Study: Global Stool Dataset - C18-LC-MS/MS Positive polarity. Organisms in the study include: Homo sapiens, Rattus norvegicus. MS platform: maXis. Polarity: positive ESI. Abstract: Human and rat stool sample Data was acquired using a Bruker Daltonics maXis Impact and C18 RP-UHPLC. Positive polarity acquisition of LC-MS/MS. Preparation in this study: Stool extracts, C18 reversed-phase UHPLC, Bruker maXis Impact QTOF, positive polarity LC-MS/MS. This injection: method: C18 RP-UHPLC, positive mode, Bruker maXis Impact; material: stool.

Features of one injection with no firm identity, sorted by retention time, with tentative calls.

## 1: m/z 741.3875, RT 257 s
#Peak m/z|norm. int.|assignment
136.0768|1|
159.0897|2|
173.0910|1|C7H13N2O3+
187.0865|1|C11H11N2O+
215.1314|1|
235.1064|1|C12H15N2O3+
249.1579|2|C14H21N2O2+
258.1216|1|
260.1370|2|
261.1454|1|C12H17N6O+
277.1546|2|C15H21N2O3+
288.1335|2|C15H18N3O3+
345.1500|1|C12H21N6O6+
360.1938|1|
378.2002|1|
635.3134|1|
724.4224|1|
741.3873|100|C36H53N8O9+ precursor
Ion formula probably C36H53N8O9+. This scan alone may not settle the call.
Ranked candidates for C36H52N8O9 [M+H]+: CCC(C)C(NC(=O)C1CCCN1C(=O)CNC(=O)C1CCCN1C(=O)C(N)Cc1ccccc1)C(=O)N1CCCC1C(=O)NC(CC(N)=O)C(=O)O: 43%; none of these: 57%

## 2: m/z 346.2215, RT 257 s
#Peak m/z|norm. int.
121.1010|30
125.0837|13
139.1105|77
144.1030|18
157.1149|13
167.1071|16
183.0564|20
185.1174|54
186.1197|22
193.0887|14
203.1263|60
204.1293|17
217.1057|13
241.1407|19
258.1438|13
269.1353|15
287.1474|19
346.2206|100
The ion is C17H32NO6+. This scan alone may not settle the call.

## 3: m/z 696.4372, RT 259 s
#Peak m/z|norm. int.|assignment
117.0913|7|C6H13O2+
133.0857|100|C6H13O3+ (piece *CCOCCOCCO)
134.0894|11|
136.0759|11|
173.0908|9|
175.0981|15|C11H13NO+•
177.1108|43|C8H17O4+ (piece *CCOCCOCCOCCO)
198.0879|7|
202.0850|8|C12H12NO2+
221.1353|9|
239.1434|6|C17H19O+
265.1630|14|C12H25O6+ (piece *CCOCCOCCOCCOCCOCCO)
312.7249|7|
531.1723|8|
679.4135|15|
680.4077|7|C29H62NO16+ (CH4 lost)
681.4082|8|
696.4351|7|C30H66NO16+ precursor
Likely HO-PEG15-OH, OCCOCCOCCOCCOCCOCCOCCOCCOCCOCCOCCOCCOCCOCCOCCO (C30H62O16, [M+NH4]+). Class: Organooxygen compounds.
Ranked candidates for C30H62O16 [M+NH4]+: HO-PEG15-OH, OCCOCCOCCOCCOCCOCCOCCOCCOCCOCCOCCOCCOCCOCCOCCO: 85%; none of these: 15%

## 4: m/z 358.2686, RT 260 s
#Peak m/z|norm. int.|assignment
105.0654|11|C3H9N2O2+
107.0840|9|
132.0995|13|
133.1007|31|C10H13+
145.1114|10|
151.1099|10|
179.1096|14|
189.0423|9|
199.1798|100|C11H23N2O+ (C7H13NO3 lost)
227.1732|21|C12H23N2O2+ (C6H13NO2 lost)
233.0674|12|
245.1852|36|C12H25N2O3+ (C6H11NO lost)
246.1867|10|
251.0794|9|
253.1447|9|
277.0903|13|
297.1224|9|
340.1686|11|
Ion formula probably C18H36N3O4+. This scan alone may not settle the call.
Ranked candidates for C18H35N3O4 [M+H]+: Leu-leu-leu, CC(C)CC(N)C(=O)NC(CC(C)C)C(=O)NC(CC(C)C)C(=O)O: 28%; Ile-Ile-Ile, CCC(C)C(N)C(=O)NC(C(=O)NC(C(=O)O)C(C)CC)C(C)CC: 13%; Leu-Ile-Ile, CCC(C)C(NC(=O)C(NC(=O)C(N)CC(C)C)C(C)CC)C(=O)O: 9%; Leu-Leu-Ile, CCC(C)C(NC(=O)C(CC(C)C)NC(=O)C(N)CC(C)C)C(=O)O: 5%; Ile-Ile-Leu, CCC(C)C(N)C(=O)NC(C(=O)NC(CC(C)C)C(=O)O)C(C)CC: 3%; none of these: 42%

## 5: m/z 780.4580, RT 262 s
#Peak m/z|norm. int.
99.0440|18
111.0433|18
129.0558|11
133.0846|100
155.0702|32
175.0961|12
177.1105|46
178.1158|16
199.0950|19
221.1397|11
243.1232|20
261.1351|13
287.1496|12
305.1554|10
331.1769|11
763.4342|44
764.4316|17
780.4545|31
Low-mass fragments fit 155.0702 C8H11O3+, 99.0440 C5H7O2+.

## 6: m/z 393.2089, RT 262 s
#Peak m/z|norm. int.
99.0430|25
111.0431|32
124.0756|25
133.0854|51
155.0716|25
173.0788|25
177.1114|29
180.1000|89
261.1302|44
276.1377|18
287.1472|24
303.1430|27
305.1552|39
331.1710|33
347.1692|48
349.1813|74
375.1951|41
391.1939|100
Ion formula probably C16H34NaO9+.

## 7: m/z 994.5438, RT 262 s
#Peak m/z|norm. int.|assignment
126.0531|5|
379.1923|6|
574.2648|5|
637.2719|6|C29H41N4O12+
671.3224|23|
672.3210|7|
750.3583|6|C29H52N9O14+
768.3766|100|
769.3757|36|
770.3846|13|
994.5441|19|C46H76N9O15+ precursor
Ion formula probably C46H76N9O15+.

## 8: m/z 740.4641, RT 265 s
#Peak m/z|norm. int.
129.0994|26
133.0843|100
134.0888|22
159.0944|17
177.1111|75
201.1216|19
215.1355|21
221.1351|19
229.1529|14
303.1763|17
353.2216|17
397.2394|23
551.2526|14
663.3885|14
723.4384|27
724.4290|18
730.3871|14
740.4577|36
Ion formula probably C32H70NO17+. This scan alone may not settle the call.

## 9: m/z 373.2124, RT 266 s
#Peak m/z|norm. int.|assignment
110.0748|4|
170.0585|5|C11H8NO+
215.1389|20|C10H19N2O3+ (C11H10O lost)
216.1471|4|
233.1524|100|C15H21O2+ (C6H8N2O2 lost)
234.1564|24|
373.2097|6|C21H29N2O4+ precursor
Likely formula C21H28N2O4 ([M+H]+, ion C21H29N2O4+).

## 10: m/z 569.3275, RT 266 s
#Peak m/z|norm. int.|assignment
101.0706|33|C4H9N2O+
118.0858|10|C5H12NO2+
129.1003|9|
183.1123|50|C9H15N2O2+
196.1443|11|C10H18N3O+
197.1283|19|C10H17N2O2+
211.1053|36|
212.1037|16|
214.1559|15|
226.1658|12|C10H20N5O+
229.1495|10|
231.1652|21|
311.1690|13|
313.1547|9|
339.1650|100|C15H23N4O5+
340.1660|29|
341.2136|13|C11H29N6O6+
452.2428|11|C25H32N4O4+•
Ion formula probably C26H45N6O8+.

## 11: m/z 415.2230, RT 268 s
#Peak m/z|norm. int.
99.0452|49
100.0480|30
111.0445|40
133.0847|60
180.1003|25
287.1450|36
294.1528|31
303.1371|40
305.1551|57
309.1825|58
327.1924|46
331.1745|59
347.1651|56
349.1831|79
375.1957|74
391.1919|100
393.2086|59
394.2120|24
Low-mass fragments fit 111.0445 C6H7O2+.

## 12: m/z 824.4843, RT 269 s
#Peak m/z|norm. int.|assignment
111.0400|18|
125.0580|16|
131.0700|25|C6H11O3+
133.0849|100|C6H13O3+
155.0703|48|C8H11O3+
173.0787|20|
175.0920|15|
177.1105|69|C8H17O4+
199.0964|19|C10H15O4+
204.0866|19|C8H14NO5+
217.1087|16|C13H15NO2+•
221.1366|23|C10H21O5+
287.1474|19|C14H23O6+
349.1879|14|C19H27NO5+•
353.2110|16|C23H29O3+
807.4507|33|C36H71O19+ (NH3 lost)
808.4657|28|
824.4814|45|C36H74NO19+ precursor
Ion formula probably C36H74NO19+.

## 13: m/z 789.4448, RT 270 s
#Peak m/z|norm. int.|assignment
133.0851|2|
138.0597|3|
173.1284|2|C8H17N2O2+
180.1025|3|
201.1214|2|
294.1573|2|
299.1421|2|
303.1635|2|
325.1884|2|
368.1474|2|
387.2175|2|
482.2097|2|C22H32N3O9+
647.2254|2|
785.4130|3|
786.0134|2|
786.4164|6|
787.4059|3|
789.4451|100|C38H61N8O10+ precursor
Ion formula probably C38H61N8O10+. This scan alone may not settle the call.

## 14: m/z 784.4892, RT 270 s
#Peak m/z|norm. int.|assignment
133.0857|100|C6H13O3+
134.0903|19|
136.0741|19|
177.1117|70|C8H17O4+
178.1166|12|
215.1382|18|
221.1398|35|C13H19NO2+•
245.0743|13|
278.1532|12|C19H20NO+
342.1257|16|
343.1433|13|
346.1415|14|C22H20NO3+
441.2732|14|
459.2062|26|
513.1812|12|
767.4649|31|C34H71O18+ (NH3 lost)
768.4606|12|C33H70NO18+ (CH4 lost)
784.4853|21|C34H74NO18+ precursor
Ion formula probably C34H74NO18+.

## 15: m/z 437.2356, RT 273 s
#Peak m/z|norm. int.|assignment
99.0430|34|C5H7O2+
133.0839|100|
144.0790|37|
155.0697|34|C8H11O3+
177.1112|52|C8H17O4+
303.1400|41|C12H24NaO7+ (C6H14O3 lost)
305.1563|39|C12H26NaO7+ (C6H12O3 lost)
331.1716|47|C14H28NaO7+ (C4H10O3 lost)
347.1667|48|
349.1797|40|
375.1934|40|
376.1984|33|
391.1902|74|C16H32NaO9+ (C2H6O lost)
393.2081|61|
394.2144|34|
419.2230|57|C18H36NaO9+ (H2O lost)
435.2170|90|
437.2342|73|C18H38NaO10+ precursor
Likely formula C18H38O10 ([M+Na]+, ion C18H38NaO10+). Class: Organooxygen compounds.

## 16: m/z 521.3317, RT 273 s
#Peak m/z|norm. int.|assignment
111.0451|8|
120.0802|9|C8H10N+
133.0864|10|
136.0744|7|C8H10NO+
159.0948|5|
182.0784|10|
199.1794|100|C11H23N2O+
200.1833|14|
207.1146|4|
227.1741|68|C12H23N2O2+
228.1765|11|
287.1444|4|
295.1632|41|C15H23N2O4+
296.1678|6|
340.2572|5|C18H34N3O3+ (C9H11NO3 lost)
Likely formula C27H44N4O6 ([M+H]+, ion C27H45N4O6+). This scan alone may not settle the call.

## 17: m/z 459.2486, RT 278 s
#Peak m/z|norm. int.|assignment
99.0427|63|C5H7O2+
111.0422|29|
133.0855|64|
134.0897|22|
155.0654|32|C3H11N2O5+
177.1120|31|
180.1010|100|C10H14NO2+
227.1708|24|
261.1291|23|
272.0934|23|
303.1655|30|
347.1671|37|
349.1790|56|C23H25O3+ (C2H10N2O3 lost)
391.1926|47|
393.2086|73|
435.2242|45|
437.2314|53|
438.2404|26|
Ion formula probably C25H35N2O6+.

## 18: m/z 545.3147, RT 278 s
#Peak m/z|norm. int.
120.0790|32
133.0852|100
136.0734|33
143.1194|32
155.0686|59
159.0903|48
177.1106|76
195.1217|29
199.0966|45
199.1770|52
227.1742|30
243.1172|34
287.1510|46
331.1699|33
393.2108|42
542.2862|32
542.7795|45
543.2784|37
Low-mass fragments fit 159.0903 C10H11N2+. Often a marker: 159.0903 (tryptophan immonium); isomers are possible.

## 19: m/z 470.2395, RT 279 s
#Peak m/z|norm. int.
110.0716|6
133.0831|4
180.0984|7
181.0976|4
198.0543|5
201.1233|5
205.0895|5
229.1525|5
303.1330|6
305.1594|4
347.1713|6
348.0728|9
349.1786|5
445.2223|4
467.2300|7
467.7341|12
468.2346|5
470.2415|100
Unknown.

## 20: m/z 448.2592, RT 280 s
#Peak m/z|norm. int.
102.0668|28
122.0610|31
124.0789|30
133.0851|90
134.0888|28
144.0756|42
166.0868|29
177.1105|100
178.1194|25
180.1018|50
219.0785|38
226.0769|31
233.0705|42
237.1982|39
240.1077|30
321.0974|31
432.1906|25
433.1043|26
Low-mass fragments fit 166.0868 C9H12NO2+, 144.0756 C5H10N3O2+.

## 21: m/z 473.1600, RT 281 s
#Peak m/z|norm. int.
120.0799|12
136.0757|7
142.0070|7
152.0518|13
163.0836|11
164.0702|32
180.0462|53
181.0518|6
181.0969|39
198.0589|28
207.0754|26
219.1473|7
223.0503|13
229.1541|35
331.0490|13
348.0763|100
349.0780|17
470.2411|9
Low-mass fragments fit 136.0757 C8H10NO+, 120.0799 C8H10N+.

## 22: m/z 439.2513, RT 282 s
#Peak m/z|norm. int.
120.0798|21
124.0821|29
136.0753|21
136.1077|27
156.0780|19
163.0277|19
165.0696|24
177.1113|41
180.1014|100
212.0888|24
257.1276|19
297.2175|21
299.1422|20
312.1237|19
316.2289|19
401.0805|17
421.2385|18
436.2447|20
Mass differences fit H2O to 421.2385. Low-mass fragments fit 120.0798 C8H10N+. Often a marker: 120.0798 (phenylalanine immonium); isomers are possible.

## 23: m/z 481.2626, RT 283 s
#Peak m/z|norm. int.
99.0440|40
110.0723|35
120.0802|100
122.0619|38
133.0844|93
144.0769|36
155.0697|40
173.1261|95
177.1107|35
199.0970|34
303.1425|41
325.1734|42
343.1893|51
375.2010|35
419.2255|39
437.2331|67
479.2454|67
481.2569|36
Low-mass fragments fit 120.0802 C8H10N+, 99.0440 C5H7O2+. Often a marker: 120.0802 (phenylalanine immonium); isomers are possible.

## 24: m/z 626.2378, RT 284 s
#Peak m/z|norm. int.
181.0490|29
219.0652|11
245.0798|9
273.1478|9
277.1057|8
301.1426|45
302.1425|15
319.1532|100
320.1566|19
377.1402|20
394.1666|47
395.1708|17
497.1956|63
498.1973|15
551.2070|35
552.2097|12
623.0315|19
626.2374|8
Mass differences fit C2H5NO2 to 551.2070, C5H7NO3 to 497.1956.

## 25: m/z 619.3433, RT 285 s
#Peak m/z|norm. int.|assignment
133.0853|23|
157.0966|28|C7H13N2O2+
167.0809|53|C8H11N2O2+
177.1027|33|C10H13N2O+
185.0911|82|C8H13N2O3+
187.1073|23|C8H15N2O3+
231.1686|24|C11H23N2O3+
256.1664|19|
266.1497|77|C13H20N3O3+
284.1605|46|C13H22N3O4+
393.9711|21|
415.2541|100|C19H35N4O6+
415.9733|17|
416.2574|35|
470.2379|21|C24H32N5O5+ (C6H15NO3 lost)
477.9862|29|
540.0052|92|
558.0162|26|
Likely formula C30H46N6O8 ([M+H]+, ion C30H47N6O8+).
